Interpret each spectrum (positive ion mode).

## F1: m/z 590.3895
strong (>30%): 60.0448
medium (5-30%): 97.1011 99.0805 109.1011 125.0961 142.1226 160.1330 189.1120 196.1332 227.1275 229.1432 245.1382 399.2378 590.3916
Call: By mass alone: 160.1330 C8H18NO2+, 142.1226 C8H16NO+, 125.0961 C8H13O+, 99.0805 C6H11O+, 60.0448 C2H6NO+. Ranked ion formulas (unconfirmed): C30H56NO10+ 0.78. Retention 276 s.

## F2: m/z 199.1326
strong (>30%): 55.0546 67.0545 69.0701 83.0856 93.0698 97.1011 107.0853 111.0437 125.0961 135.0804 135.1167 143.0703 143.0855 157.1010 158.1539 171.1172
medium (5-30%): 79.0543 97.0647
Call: Precursor loses C4H8 to 143.0703, CH2O2 + H2O to 135.1167. Assigned ions: 111.0437 C6H7O2+, 107.0853 C8H11+, 97.1011 C7H13+, 69.0701 C5H9+. Ion formula C11H19O3+; adduct and structure open. Confidence 0.99. Retention 276 s.

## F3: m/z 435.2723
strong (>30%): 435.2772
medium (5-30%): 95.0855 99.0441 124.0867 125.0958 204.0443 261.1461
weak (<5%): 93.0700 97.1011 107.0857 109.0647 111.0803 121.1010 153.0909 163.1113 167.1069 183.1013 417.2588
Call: By mass alone: 125.0958 C8H13O+, 124.0867 C6H10N3+, 107.0857 C8H11+, 99.0441 C5H7O2+, 95.0855 C7H11+. Ranked ion formulas (unconfirmed): C21H35N6O4+ 0.21. Retention 277 s.

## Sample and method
Source given for the study: environmental samples
Mass spectrometer: Q Exactive
Method: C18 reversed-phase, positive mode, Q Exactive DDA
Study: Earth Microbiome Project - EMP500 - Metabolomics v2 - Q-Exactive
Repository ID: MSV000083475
